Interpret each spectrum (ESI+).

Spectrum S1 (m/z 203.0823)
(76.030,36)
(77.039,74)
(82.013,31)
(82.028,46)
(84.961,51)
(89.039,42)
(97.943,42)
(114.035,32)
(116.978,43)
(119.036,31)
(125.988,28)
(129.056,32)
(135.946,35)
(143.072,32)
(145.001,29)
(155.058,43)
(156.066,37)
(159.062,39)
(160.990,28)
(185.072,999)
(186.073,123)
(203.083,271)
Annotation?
Mass differences fit H2O to 185.072. Likely Vasicinone, O=c1c2ccccc2nc2n1CCC2O (C11H10N2O2, [M+H]+). A better scan would help confirm this. Elutes at 1706 s.
Chance of each structure for C11H10N2O2 [M+H]+: 0.79 Vasicinone, O=c1c2ccccc2nc2n1CCC2O; 0.21 other

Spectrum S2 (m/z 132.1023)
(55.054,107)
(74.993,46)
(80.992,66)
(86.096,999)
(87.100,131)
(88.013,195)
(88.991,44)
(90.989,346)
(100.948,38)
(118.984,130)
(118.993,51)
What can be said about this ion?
Mass differences fit CH2O2 to 86.096. Main product ions: 86.096 C5H12N+, 55.054 C4H7+. Likely formula C6H13NO2 ([M+H]+, ion C6H14NO2+). Class: Carboxylic acids and derivatives. Elutes at 1706 s.
Chance of each structure for C6H13NO2 [M+H]+: 0.36 Leucine, CC(C)CC(N)C(=O)O; 0.07 N-Methylvaline, CNC(C(=O)O)C(C)C; 0.57 other

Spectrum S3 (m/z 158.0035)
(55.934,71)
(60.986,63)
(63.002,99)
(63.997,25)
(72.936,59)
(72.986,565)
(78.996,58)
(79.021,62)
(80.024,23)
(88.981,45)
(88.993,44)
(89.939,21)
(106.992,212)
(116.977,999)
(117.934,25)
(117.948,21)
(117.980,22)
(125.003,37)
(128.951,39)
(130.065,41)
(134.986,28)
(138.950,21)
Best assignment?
Reads as inorganic or metal-containing ion. Elutes at 1707 s.

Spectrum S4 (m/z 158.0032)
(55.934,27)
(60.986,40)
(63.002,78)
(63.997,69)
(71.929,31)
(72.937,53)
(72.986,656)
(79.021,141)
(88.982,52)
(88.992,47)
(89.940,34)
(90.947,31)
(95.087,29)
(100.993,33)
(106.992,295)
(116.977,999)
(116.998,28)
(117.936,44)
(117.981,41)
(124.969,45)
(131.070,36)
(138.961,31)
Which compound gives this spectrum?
Reads as inorganic or metal-containing ion. Elutes at 1708 s.

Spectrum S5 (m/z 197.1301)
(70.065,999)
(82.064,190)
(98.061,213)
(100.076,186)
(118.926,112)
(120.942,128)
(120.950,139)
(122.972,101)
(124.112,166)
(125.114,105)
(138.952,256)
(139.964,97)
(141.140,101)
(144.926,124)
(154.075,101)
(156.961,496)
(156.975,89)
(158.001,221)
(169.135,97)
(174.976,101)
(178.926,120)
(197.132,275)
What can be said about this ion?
By mass alone: 124.112 C8H14N+, 100.076 C5H10NO+. Elutes at 1708 s.

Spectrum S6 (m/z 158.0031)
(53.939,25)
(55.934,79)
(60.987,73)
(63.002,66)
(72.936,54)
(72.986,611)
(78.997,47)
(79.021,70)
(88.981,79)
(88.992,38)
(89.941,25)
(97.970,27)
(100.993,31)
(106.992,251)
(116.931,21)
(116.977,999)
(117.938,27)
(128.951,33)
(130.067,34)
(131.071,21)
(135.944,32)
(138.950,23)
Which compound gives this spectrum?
Reads as inorganic or metal-containing ion. Elutes at 1708 s.

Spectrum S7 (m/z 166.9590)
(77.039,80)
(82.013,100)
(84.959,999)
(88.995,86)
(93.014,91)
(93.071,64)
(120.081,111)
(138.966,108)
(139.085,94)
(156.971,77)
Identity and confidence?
Reads as inorganic or metal-containing ion. A better scan would help confirm this. Elutes at 1709 s.

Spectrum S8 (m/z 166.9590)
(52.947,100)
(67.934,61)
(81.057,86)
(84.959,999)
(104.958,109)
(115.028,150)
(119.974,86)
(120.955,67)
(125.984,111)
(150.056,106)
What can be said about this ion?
Reads as inorganic or metal-containing ion. Elutes at 1710 s.

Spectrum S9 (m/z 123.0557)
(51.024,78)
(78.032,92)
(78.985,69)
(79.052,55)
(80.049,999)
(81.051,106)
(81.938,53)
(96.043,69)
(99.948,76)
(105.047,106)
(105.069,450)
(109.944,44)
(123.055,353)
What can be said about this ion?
Mass differences fit HNCO to 80.049. Likely Nicotinamide, NC(=O)c1cccnc1 (C6H6N2O, [M+H]+). A better scan would help confirm this. Elutes at 1711 s.
Chance of each structure for C6H6N2O [M+H]+: 0.80 Nicotinamide, NC(=O)c1cccnc1; 0.20 other

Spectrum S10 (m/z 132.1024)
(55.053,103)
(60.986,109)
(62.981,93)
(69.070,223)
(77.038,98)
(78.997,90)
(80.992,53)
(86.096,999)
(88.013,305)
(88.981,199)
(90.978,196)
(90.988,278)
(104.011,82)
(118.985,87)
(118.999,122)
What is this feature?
Mass differences fit CH2O2 to 86.096. Peaks explained: 86.096 C5H12N+, 69.070 C5H9+, 55.053 C4H7+. [M+H]+ of C6H13NO2; a weak lead is Leucine, CC(C)CC(N)C(=O)O or something close to it. Elutes at 1711 s.
Chance of each structure for C6H13NO2 [M+H]+: 0.60 Leucine, CC(C)CC(N)C(=O)O; 0.12 Isoleucine, CCC(C)C(N)C(=O)O; 0.28 other

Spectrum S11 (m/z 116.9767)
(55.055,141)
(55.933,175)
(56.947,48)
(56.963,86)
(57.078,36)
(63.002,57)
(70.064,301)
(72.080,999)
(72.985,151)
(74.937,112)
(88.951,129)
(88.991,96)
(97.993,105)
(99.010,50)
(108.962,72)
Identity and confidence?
Unassigned. Elutes at 1711 s.

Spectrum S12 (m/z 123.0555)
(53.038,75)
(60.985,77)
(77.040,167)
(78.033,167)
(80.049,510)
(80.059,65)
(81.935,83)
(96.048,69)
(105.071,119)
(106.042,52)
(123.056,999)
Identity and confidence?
Mass differences fit HNCO to 80.049, CH3NO to 78.033. Likely Nicotinamide, NC(=O)c1cccnc1 (C6H6N2O, [M+H]+). Class: Pyridines and derivatives. A better scan would help confirm this. Elutes at 1711 s.
Chance of each structure for C6H6N2O [M+H]+: 0.83 Nicotinamide, NC(=O)c1cccnc1; 0.17 other

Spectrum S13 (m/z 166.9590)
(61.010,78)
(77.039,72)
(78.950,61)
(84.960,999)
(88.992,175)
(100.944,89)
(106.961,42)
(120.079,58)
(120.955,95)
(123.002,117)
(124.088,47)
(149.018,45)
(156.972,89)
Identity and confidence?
Reads as inorganic or metal-containing ion. A better scan would help confirm this. Elutes at 1711 s.

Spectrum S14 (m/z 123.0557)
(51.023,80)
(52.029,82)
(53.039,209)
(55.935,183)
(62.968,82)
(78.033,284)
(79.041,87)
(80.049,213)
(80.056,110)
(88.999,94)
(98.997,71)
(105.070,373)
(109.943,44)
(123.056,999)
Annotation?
Mass differences fit HNCO to 80.049. The ion is C6H7N2O+. A better scan would help confirm this. Elutes at 1712 s.

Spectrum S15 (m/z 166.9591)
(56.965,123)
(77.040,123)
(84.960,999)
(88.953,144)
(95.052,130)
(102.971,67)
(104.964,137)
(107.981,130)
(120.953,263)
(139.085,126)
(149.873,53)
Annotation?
Reads as inorganic or metal-containing ion. Elutes at 1713 s.

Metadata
Organism or sample type: Pseudomonas aeruginosa
MS platform: timsTOF Pro
Preparation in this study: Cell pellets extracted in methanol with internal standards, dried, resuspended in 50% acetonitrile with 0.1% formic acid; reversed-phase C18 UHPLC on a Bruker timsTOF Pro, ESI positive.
Material: bacterial cell pellet
Medium: LB medium
Time: grown to OD600 about 2
Strain: isolate MHH17546
Extract: methanol
Method: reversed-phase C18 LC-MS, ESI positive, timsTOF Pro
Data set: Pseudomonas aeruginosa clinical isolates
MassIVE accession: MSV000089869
